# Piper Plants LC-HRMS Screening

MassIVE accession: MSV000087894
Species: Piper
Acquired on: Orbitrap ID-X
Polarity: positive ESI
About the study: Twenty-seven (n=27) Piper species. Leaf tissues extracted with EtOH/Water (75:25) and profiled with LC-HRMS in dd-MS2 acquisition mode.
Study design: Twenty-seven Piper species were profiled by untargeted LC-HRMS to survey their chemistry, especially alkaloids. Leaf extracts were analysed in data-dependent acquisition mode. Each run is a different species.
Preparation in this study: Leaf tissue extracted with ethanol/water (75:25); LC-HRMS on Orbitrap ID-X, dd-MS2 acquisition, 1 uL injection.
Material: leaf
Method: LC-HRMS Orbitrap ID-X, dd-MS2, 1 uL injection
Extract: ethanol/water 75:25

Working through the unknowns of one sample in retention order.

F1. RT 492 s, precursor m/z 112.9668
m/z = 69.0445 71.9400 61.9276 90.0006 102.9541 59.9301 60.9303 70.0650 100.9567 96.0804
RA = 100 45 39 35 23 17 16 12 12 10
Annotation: Reads as inorganic or metal-containing ion.

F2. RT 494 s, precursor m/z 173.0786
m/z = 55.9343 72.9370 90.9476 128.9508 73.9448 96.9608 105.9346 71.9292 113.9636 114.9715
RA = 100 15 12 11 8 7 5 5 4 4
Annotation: Reads as inorganic or metal-containing ion.

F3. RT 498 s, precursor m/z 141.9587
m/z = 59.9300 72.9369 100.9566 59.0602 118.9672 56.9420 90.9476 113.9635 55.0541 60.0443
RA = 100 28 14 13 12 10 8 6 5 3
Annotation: Reads as inorganic or metal-containing ion.

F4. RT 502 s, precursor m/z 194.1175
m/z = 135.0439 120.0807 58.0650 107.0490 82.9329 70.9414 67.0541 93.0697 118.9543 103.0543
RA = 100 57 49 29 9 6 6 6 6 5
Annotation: Tentatively (4-carboxyphenyl)methyl-trimethylazanium, C[N+](C)(C)Cc1ccc(C(=O)O)cc1 or a related isomer (C11H16NO2, [M]+).
Fragment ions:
135.0439 = C8H7O2+
120.0807 = C8H10N+
107.0490 = C7H7O+
103.0543 = C8H7+
93.0697 = C7H9+
67.0541 = C5H7+
58.0650 = C3H8N+
Ranked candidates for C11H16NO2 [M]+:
(4-carboxyphenyl)methyl-trimethylazanium, C[N+](C)(C)Cc1ccc(C(=O)O)cc1 (45%)
(3-carboxyphenyl)methyl-trimethylazanium, C[N+](C)(C)Cc1cccc(C(=O)O)c1 (6%)
none of these (49%)

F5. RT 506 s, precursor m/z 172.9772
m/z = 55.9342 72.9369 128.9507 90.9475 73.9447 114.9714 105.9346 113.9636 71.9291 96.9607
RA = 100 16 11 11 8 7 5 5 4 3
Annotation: Reads as inorganic or metal-containing ion.

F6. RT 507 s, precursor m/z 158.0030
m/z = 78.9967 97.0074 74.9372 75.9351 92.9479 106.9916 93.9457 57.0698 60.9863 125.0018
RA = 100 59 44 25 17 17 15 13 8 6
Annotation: Unassigned.

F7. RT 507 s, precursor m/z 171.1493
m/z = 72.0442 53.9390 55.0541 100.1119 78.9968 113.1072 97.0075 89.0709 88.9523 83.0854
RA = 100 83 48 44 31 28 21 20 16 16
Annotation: Likely formula C9H18N2O ([M+H]+, ion C9H19N2O+).
Fragment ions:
113.1072 = C6H13N2+
100.1119 = C6H14N+
89.0709 = C3H9N2O+
83.0854 = C6H11+
72.0442 = C3H6NO+
55.0541 = C4H7+

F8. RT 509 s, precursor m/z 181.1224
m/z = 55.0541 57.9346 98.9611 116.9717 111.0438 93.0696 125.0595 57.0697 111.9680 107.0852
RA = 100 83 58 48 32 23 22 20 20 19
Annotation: Likely formula C11H16O2 ([M+H]+, ion C11H17O2+).
Fragment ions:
125.0595 = C7H9O2+
111.0438 = C6H7O2+
107.0852 = C8H11+
93.0696 = C7H9+
57.0697 = C4H9+
55.0541 = C4H7+
Ranked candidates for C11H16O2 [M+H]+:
Dihydroactinidiolide, CC1(C)CCCC2(C)OC(=O)C=C12 (5%)
3,4-dimethyl-1-oxaspiro[4.5]dec-3-en-2-one, CC1=C(C)C2(CCCCC2)OC1=O (5%)
none of these (90%)

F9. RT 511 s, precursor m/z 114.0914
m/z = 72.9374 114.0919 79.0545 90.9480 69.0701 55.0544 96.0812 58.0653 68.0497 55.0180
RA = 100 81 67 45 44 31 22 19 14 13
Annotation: Likely formula C6H11NO ([M+H]+, ion C6H12NO+).
Fragment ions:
114.0919 = C6H12NO+ precursor
96.0812 = C6H10N+
79.0545 = C6H7+
69.0701 = C5H9+
68.0497 = C4H6N+
58.0653 = C3H8N+
55.0544 = C4H7+
55.0180 = C3H3O+
Ranked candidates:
Caprolactam, OC1=NCCCCC1 as [M+H]+ (12%)
Aminocaproic acid, NCCCCCC(=O)O as [M+H-H2O]+ (4%)
Leucine, CC(C)CC(N)C(=O)O as [M+H-H2O]+ (4%)
3-iminohexan-2-one, CCCC(=N)C(C)=O as [M+H]+ (3%)
none of these (77%)

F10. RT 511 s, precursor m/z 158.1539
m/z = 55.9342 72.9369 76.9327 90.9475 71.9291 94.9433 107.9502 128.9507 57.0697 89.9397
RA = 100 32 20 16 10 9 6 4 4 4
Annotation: Reads as inorganic or metal-containing ion.

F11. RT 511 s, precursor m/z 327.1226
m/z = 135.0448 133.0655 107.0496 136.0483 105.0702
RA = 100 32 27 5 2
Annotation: The ion is C19H19O5+. A better scan would help confirm this.
Fragment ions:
135.0448 = C8H7O2+
133.0655 = C9H9O+
107.0496 = C7H7O+
Ranked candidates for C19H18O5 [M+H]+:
CC#Cc1ccc2c(c1)OC(c1ccc(O)c(O)c1OC)C(C)O2 (12%)
none of these (88%)

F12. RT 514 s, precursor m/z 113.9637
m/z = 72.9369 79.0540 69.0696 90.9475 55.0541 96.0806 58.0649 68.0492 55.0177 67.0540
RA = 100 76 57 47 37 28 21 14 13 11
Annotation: Not annotated.

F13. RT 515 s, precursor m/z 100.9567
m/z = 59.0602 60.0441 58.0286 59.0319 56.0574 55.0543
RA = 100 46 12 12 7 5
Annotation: Not annotated.

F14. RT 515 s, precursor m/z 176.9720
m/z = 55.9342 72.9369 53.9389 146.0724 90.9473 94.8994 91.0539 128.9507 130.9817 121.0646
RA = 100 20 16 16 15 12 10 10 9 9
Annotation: Reads as inorganic or metal-containing ion.

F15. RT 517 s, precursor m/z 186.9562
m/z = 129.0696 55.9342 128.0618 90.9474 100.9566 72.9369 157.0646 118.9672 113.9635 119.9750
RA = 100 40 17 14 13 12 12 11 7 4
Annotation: Reads as inorganic or metal-containing ion.

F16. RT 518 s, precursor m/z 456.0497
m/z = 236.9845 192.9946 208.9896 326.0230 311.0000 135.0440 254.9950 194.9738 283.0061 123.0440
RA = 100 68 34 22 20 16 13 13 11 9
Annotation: Ranked ion formulas (unconfirmed): C20H14N3O8S+ (score 0.24, explains 97%). By mass alone: 123.0440 C7H7O2+.

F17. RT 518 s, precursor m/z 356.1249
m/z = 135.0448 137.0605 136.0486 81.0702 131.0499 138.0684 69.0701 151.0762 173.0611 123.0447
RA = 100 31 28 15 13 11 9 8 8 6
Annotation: By mass alone: 81.0702 C6H9+, 69.0701 C5H9+.

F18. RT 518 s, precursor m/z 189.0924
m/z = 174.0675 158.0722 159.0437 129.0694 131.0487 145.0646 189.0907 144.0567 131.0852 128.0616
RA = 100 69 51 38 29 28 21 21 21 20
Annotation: By mass alone: 131.0852 C10H11+, 129.0694 C10H9+.

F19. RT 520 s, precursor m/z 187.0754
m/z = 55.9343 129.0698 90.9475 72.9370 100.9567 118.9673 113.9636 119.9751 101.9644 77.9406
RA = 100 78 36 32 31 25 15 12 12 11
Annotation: The ion is C12H11O2+. Possibly formed in the source. Some main peaks are unassigned, so the spectrum may be mixed.

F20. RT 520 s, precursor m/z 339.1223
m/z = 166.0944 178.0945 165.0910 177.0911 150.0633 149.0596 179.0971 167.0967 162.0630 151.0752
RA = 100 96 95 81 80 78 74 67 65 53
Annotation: The ion is C20H19O5+. A better scan would help confirm this. Some main peaks are unassigned, so the spectrum may be mixed.

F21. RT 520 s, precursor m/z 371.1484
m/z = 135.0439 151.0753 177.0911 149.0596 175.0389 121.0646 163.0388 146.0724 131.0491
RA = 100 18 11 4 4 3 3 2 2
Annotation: Tentatively Kusunokinin, COc1ccc(CC2COC(=O)C2Cc2ccc3c(c2)OCO3)cc1OC or a related isomer (C21H22O6, [M+H]+).
Fragment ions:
177.0911 = C11H13O2+
151.0753 = C9H11O2+
149.0596 = C9H9O2+
135.0439 = C8H7O2+
Ranked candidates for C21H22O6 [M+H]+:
Kusunokinin, COc1ccc(CC2COC(=O)C2Cc2ccc3c(c2)OCO3)cc1OC (50%)
COc1ccc(CC2COC(=O)C2Cc2cccc3c2OCO3)cc1OC (4%)
none of these (46%)

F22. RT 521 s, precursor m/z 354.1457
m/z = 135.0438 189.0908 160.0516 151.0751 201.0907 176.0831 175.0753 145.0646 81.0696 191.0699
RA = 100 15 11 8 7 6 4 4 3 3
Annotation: Ranked ion formulas (unconfirmed): C16H21FN3O5+ (score 0.76, explains 100%); C19H20N3O4+ (score 0.21, explains 97%). Top candidate: [M+H]+ of C16H20FN3O5. Under C16H21FN3O5+: peaks explained: 201.0907 C13H13O2+, 189.0908 C12H13O2+, 176.0831 C6H11FN3O2+, 160.0516 C5H7FN3O2+, 151.0751 C9H11O2+, 135.0438 C8H7O2+.

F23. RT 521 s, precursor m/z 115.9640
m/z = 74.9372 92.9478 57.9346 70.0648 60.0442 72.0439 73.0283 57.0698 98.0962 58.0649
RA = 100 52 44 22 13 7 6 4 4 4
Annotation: Reads as nickel adduct ion (NiC2H4NO+).

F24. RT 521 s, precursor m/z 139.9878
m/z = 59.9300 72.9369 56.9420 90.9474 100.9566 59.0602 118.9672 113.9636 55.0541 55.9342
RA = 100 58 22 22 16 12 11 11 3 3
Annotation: Reads as inorganic or metal-containing ion.

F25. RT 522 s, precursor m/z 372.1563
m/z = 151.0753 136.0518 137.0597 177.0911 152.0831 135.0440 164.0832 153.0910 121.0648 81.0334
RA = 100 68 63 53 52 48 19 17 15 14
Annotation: Ranked ion formulas (unconfirmed): C17H27NO6P+ (score 0.29, explains 100%); C19H22N3O5+ (score 0.20, explains 100%). By mass alone: 153.0910 C9H13O2+, 151.0753 C9H11O2+, 137.0597 C8H9O2+, 121.0648 C8H9O+, 81.0334 C5H5O+.

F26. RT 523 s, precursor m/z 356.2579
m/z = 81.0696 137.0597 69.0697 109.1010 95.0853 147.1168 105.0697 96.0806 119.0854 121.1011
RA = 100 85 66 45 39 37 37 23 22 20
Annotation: Likely formula C23H33NO2 ([M+H]+, ion C23H34NO2+).
Fragment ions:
147.1168 = C11H15+
137.0597 = C8H9O2+
121.1011 = C9H13+
119.0854 = C9H11+
109.1010 = C8H13+
105.0697 = C8H9+
96.0806 = C6H10N+
95.0853 = C7H11+
81.0696 = C6H9+
69.0697 = C5H9+
Ranked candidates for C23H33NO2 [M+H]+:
CC(C)=CCCC(C)=CCCC(C)=CC=NCCc1ccc(O)c(O)c1 (in silico) (18%)
none of these (82%)

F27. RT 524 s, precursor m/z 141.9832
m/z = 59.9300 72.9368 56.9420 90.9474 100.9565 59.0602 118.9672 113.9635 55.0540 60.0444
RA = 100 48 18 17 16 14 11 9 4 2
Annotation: Reads as inorganic or metal-containing ion.

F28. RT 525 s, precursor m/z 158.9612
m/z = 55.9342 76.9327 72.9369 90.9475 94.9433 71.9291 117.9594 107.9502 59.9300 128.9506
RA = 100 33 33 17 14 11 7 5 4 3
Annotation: Reads as inorganic or metal-containing ion.

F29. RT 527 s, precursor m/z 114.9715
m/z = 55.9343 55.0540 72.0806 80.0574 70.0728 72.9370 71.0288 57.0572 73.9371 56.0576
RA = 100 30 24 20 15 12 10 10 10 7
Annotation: Reads as iron adduct ion (FeC2H5NO+).

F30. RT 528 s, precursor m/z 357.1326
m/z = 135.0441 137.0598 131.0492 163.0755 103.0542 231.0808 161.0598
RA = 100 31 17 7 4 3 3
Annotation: Tentatively Haplomyrfolin, COc1cc(CC2COC(=O)C2Cc2ccc3c(c2)OCO3)ccc1O or a related isomer (C20H20O6, [M+H]+). Class: Furanoid lignans.
Fragment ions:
163.0755 = C10H11O2+
137.0598 = C8H9O2+
135.0441 = C8H7O2+
131.0492 = C9H7O+
Ranked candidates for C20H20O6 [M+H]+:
Haplomyrfolin, COc1cc(CC2COC(=O)C2Cc2ccc3c(c2)OCO3)ccc1O (25%)
Pluviatolide, COc1cc(CC2C(=O)OCC2Cc2ccc3c(c2)OCO3)ccc1O (4%)
none of these (71%)

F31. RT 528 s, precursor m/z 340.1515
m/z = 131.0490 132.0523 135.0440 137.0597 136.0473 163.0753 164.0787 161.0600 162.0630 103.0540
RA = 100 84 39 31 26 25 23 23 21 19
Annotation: By mass alone: 137.0597 C8H9O2+, 103.0540 C8H7+.

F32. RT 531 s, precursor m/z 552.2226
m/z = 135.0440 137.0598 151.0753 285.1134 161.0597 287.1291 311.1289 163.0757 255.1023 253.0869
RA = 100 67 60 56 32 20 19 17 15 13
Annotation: By mass alone: 151.0753 C9H11O2+, 137.0598 C8H9O2+.

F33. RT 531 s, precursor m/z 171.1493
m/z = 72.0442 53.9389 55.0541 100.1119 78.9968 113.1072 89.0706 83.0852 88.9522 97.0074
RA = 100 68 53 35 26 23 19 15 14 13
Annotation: Likely formula C9H18N2O ([M+H]+, ion C9H19N2O+).
Fragment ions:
113.1072 = C6H13N2+
100.1119 = C6H14N+
89.0706 = C3H9N2O+
83.0852 = C6H11+
72.0442 = C3H6NO+
55.0541 = C4H7+

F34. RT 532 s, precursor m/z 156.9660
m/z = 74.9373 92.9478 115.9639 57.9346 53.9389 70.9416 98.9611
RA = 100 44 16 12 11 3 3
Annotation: Reads as inorganic or metal-containing ion.
